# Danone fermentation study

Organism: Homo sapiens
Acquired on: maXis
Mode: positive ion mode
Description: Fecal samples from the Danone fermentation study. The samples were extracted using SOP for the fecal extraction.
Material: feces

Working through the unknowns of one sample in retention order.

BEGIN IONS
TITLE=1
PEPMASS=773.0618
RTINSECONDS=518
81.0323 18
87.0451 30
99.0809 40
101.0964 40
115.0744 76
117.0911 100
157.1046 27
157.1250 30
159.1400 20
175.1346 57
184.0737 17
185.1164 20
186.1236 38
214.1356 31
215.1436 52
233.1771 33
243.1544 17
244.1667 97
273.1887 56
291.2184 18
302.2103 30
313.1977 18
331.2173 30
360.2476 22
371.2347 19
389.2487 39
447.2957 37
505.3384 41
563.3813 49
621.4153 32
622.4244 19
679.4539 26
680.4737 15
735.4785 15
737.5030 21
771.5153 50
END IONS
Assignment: Low-mass fragments fit 101.0964 C6H13O+, 99.0809 C6H11O+.

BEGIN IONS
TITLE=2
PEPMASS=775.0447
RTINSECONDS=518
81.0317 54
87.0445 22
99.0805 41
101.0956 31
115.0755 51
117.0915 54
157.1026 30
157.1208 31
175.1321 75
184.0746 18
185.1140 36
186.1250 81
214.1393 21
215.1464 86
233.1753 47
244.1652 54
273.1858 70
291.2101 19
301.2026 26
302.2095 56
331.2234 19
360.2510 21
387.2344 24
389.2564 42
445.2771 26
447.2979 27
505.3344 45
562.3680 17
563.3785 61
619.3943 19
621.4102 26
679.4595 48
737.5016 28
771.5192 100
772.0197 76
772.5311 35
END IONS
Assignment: Low-mass fragments fit 117.0915 C6H13O2+, 87.0445 C4H7O2+.

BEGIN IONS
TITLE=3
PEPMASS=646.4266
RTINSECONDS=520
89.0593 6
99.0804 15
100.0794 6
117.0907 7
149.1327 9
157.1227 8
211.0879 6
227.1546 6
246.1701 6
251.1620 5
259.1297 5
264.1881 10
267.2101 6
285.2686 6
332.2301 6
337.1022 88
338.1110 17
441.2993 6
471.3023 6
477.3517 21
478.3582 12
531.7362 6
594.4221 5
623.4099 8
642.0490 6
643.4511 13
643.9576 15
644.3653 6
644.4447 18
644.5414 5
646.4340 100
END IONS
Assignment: Low-mass fragments fit 157.1227 C9H17O2+, 149.1327 C11H17+, 89.0593 C4H9O2+.

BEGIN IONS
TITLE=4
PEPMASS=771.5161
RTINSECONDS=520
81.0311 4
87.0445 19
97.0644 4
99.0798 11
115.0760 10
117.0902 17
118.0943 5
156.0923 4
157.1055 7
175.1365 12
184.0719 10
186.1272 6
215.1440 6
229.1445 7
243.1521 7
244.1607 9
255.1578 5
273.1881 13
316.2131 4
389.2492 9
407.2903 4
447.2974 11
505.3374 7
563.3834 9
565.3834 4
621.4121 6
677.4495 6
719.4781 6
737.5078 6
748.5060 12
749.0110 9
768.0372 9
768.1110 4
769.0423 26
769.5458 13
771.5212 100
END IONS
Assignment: Low-mass fragments fit 115.0760 C6H11O2+, 87.0445 C4H7O2+.

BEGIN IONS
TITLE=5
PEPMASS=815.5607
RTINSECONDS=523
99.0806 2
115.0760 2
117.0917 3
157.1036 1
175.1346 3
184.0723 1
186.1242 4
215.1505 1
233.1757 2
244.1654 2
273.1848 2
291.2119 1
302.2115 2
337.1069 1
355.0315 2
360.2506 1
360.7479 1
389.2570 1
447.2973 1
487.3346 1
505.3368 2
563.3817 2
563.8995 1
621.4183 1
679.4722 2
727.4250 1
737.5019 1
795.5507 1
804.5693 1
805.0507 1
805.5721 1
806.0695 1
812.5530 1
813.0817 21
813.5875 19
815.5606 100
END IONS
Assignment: Low-mass fragments fit 117.0917 C6H13O2+, 115.0760 C6H11O2+.

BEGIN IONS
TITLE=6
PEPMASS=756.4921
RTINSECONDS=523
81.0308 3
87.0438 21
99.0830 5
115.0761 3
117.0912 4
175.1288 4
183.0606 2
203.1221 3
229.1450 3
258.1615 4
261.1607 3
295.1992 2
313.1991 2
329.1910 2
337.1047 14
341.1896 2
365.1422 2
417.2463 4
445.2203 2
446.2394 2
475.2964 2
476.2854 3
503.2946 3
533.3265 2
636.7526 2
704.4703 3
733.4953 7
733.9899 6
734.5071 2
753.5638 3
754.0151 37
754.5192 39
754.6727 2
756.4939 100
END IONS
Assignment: Ion formula probably C40H70NO12+. A better scan would help confirm this.

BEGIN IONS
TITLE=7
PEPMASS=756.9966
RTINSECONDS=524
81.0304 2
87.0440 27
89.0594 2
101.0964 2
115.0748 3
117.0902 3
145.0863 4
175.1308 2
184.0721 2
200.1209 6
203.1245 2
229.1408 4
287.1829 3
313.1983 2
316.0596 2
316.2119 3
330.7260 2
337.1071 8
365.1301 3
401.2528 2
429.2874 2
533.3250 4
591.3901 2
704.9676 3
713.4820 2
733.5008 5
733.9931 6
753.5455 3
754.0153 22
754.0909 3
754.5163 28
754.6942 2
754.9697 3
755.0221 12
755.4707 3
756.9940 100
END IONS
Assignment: Low-mass fragments fit 145.0863 C7H13O3+, 101.0964 C6H13O+, 89.0594 C4H9O2+, 87.0440 C4H7O2+.

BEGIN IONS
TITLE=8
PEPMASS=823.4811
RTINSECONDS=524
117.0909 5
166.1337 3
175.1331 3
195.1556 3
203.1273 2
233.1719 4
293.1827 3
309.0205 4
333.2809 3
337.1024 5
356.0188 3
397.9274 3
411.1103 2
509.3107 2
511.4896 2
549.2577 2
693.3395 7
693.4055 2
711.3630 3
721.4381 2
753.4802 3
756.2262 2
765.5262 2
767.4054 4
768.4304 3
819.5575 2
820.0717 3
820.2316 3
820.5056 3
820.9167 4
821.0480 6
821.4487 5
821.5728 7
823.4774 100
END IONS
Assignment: Ion formula probably C42H72NaO14+.
